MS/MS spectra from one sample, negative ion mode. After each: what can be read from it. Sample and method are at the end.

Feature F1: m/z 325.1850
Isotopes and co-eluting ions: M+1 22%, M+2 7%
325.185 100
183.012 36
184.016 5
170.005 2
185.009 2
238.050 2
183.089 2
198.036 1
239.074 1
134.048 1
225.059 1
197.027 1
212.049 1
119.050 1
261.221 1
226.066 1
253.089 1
Tentatively 4-dodecan-6-ylbenzenesulfonic acid, CCCCCCC(CCCCC)c1ccc(S(=O)(=O)O)cc1 or a related isomer (C18H30O3S, [M-H]-). (p = 0.51). tR 6.0 min.
Assigned peaks: 183.012 C8H7O3S- | 325.185 C18H29O3S- (precursor)
Possible structures for C18H30O3S [M-H]- (probability): 30% 4-dodecan-3-ylbenzenesulfonic acid, CCCCCCCCCC(CC)c1ccc(S(=O)(=O)O)cc1 | 9% 4-dodecan-2-ylbenzenesulfonic acid, CCCCCCCCCCC(C)c1ccc(S(=O)(=O)O)cc1 | 3% 4-dodecan-6-ylbenzenesulfonic acid, CCCCCCC(CCCCC)c1ccc(S(=O)(=O)O)cc1 | 3% 4-(4,6,8-trimethylnonan-3-yl)benzenesulfonic acid, CCC(c1ccc(S(=O)(=O)O)cc1)C(C)CC(C)CC(C)C | 55% something else

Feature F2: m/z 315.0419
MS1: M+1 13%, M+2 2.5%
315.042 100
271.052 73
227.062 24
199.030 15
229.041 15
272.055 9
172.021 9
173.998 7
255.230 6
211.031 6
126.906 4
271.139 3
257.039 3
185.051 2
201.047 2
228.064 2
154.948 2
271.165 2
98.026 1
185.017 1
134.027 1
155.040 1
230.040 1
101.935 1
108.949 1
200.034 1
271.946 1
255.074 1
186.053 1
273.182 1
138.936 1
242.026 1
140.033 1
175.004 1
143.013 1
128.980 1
Precursor loses CO2 to 271.052, C3H2O3 to 229.041. Candidate ion formulas, none certain: C10H11N4O6S- (75% of fragment height). Top candidate: [M-H]- of C10H12N4O6S. Assuming C10H11N4O6S-: fragments: 271.052 C9H11N4O4S-, 229.041 C7H9N4O3S-, 227.062 C8H11N4O2S-, 211.031 C7H7N4O2S-, 199.030 C6H7N4O2S-, 173.998 C4H4N3O3S-. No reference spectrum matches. tR 6.1 min.

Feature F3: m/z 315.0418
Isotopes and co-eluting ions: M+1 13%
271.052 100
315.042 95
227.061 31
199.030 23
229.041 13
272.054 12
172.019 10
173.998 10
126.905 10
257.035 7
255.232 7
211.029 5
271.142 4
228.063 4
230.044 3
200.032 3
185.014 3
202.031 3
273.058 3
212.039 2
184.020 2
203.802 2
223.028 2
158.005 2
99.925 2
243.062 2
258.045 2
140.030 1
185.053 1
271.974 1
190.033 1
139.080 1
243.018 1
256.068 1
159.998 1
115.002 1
Precursor loses CO2 to 271.052, C3H2O3 to 229.041. Candidate ion formulas, none certain: C10H11N4O6S- (79% of fragment height). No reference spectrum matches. tR 6.0 min.

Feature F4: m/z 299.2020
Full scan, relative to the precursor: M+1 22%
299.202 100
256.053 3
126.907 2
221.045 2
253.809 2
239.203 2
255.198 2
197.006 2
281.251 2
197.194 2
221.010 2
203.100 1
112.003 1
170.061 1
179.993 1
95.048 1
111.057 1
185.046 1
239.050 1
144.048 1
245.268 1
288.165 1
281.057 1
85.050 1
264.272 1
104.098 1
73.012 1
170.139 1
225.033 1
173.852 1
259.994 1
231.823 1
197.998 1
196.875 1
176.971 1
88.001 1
No confident formula. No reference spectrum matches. tR 5.9 min.

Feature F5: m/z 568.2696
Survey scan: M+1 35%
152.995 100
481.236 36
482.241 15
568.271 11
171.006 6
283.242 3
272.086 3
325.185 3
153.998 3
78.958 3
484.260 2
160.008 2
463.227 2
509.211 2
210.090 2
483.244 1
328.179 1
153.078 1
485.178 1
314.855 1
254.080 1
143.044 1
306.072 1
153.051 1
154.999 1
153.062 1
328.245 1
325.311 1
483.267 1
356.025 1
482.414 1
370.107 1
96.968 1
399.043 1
Tentatively the lipid LPS 22:6 (C28H44NO9P, [M-H]-). (p = 0.52). tR 5.9 min.
Assigned peaks: 152.995 C3H6O5P- | 171.006 C3H8O6P- | 481.236 C25H38O7P- (C3H5NO2 lost) | 568.271 C28H43NO9P- (precursor)

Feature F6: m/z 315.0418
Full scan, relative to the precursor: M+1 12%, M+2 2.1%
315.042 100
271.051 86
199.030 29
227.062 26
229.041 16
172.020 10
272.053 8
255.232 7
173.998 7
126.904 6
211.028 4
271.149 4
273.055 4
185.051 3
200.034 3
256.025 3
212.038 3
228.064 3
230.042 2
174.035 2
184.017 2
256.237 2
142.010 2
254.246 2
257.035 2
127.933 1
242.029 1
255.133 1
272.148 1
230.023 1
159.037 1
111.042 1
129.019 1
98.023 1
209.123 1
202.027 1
Precursor loses CO2 to 271.051, C3H2O3 to 229.041. Candidate ion formulas, none certain: C10H11N4O6S- (79% of fragment height). Top candidate: [M-H]- of C10H12N4O6S. Assuming C10H11N4O6S-: fragment formulas: 271.051 C9H11N4O4S-, 229.041 C7H9N4O3S-, 227.062 C8H11N4O2S-, 173.998 C4H4N3O3S-, 172.020 C5H6N3O2S-. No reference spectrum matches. tR 5.9 min.

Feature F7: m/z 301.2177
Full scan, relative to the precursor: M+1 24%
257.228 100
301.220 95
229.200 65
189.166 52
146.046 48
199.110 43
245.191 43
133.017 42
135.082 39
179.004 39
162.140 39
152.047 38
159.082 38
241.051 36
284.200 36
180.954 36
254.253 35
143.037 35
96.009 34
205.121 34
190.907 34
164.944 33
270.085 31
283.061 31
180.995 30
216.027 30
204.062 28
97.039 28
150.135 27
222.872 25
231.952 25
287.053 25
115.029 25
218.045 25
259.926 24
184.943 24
Best ion formula, uncertain: C20H29O2-. Much of the strong signal is not assigned to this ion. tR 6.1 min.

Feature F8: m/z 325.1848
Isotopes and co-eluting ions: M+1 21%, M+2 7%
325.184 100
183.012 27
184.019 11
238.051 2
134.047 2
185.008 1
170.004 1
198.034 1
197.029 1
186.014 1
Probably not a sample metabolite as such: iron adduct ion, FeC12H33N2O4-. (p = 0.54). tR 6.0 min.

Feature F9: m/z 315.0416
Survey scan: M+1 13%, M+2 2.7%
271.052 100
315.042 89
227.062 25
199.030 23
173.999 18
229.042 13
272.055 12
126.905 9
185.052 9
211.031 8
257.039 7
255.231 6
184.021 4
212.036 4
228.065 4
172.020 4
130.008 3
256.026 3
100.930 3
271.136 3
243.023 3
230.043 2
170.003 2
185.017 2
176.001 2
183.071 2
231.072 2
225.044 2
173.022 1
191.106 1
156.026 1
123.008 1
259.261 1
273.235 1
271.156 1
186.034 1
Precursor loses CO2 to 271.052. Candidate ion formulas, none certain: C10H11N4O6S- (77% of fragment height). Top candidate: [M-H]- of C10H12N4O6S. Assuming C10H11N4O6S-: assigned ions: 271.052 C9H11N4O4S-, 227.062 C8H11N4O2S-, 211.031 C7H7N4O2S-, 173.999 C4H4N3O3S-. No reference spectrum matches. tR 6.0 min.

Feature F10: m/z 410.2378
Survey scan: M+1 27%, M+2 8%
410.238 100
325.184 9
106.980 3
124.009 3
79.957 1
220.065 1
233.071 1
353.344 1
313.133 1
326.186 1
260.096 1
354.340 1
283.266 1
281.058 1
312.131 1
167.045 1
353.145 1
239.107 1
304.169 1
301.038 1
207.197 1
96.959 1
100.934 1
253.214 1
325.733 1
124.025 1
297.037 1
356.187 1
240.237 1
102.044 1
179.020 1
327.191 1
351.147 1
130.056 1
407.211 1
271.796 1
Candidate ion formulas, none certain: C22H36NO4S- (60% of fragment height). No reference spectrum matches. tR 6.0 min.

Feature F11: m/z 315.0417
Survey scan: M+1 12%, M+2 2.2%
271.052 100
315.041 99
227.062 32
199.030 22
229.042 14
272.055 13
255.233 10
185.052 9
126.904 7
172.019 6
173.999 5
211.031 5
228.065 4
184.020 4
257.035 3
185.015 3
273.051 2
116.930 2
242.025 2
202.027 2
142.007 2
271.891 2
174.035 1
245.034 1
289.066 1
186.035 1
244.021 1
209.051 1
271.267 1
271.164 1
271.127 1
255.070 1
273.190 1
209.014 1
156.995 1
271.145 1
Precursor loses CO2 to 271.052. Candidate ion formulas, none certain: C10H11N4O6S- (75% of fragment height). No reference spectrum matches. tR 6.0 min.

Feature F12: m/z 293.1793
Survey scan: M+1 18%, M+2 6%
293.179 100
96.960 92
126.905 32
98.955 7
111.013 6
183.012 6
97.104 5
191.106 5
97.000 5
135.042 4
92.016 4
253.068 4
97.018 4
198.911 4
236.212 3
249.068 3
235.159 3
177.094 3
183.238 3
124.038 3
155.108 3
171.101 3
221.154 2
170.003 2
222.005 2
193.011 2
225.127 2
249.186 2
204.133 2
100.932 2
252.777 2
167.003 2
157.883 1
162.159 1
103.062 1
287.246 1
C14H29O4S-; most likely C14H30O4S as [M-H]-. No structure assigned. Class: Organic sulfuric acids and derivatives. A better scan would help confirm this. (p = 0.79). tR 6.0 min.
Assigned peaks: 96.960 HO4S- | 111.013 C2H7O3S- | 293.179 C14H29O4S- (precursor)
Possible structures for C14H30O4S [M-H]- (probability): 26% sodium-tetradecyl-sulfate, CCCCC(CC)CCC(CC(C)C)OS(=O)(=O)O | 6% Myristyl sulfate, CCCCCCCCCCCCCCOS(=O)(=O)O | 6% 12-methyltridecyl hydrogen sulfate, CC(C)CCCCCCCCCCCOS(=O)(=O)O | 5% 7-methyltridecyl hydrogen sulfate, CCCCCCC(C)CCCCCCOS(=O)(=O)O | 57% something else

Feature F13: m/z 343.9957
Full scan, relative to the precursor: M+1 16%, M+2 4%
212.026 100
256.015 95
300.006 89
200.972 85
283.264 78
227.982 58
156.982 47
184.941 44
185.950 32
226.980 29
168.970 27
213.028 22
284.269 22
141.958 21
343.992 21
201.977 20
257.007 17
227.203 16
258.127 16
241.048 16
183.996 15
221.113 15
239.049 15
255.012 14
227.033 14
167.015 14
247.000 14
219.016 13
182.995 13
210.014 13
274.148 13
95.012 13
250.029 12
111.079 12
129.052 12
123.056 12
Precursor loses CO2 to 300.006. No confident formula. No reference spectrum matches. tR 5.9 min.

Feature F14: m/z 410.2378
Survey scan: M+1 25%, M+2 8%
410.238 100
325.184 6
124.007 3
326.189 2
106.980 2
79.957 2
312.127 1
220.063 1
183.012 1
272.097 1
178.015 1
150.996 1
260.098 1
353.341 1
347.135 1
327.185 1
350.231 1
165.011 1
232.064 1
Candidate ion formulas, none certain: C22H36NO4S- (84% of fragment height). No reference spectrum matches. tR 6.0 min.

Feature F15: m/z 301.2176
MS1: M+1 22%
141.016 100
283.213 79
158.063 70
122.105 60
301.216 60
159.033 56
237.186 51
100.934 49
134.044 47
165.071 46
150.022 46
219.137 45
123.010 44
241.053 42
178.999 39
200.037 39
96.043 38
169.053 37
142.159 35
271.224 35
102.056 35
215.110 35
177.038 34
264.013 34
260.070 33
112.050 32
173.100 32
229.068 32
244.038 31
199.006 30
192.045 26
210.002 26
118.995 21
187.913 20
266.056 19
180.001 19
No confident formula. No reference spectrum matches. tR 6.0 min.

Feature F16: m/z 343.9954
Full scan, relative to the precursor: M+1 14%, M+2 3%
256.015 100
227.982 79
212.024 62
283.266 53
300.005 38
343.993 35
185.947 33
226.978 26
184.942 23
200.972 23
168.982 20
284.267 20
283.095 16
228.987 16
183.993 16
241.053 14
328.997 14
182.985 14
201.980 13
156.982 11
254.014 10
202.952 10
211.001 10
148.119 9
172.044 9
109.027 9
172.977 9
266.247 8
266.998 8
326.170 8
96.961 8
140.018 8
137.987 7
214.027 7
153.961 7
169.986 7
Precursor loses CO2 to 300.005. Candidate ion formulas, none certain: C8H12NO10P2- (72% of fragment height). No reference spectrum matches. tR 6.0 min.
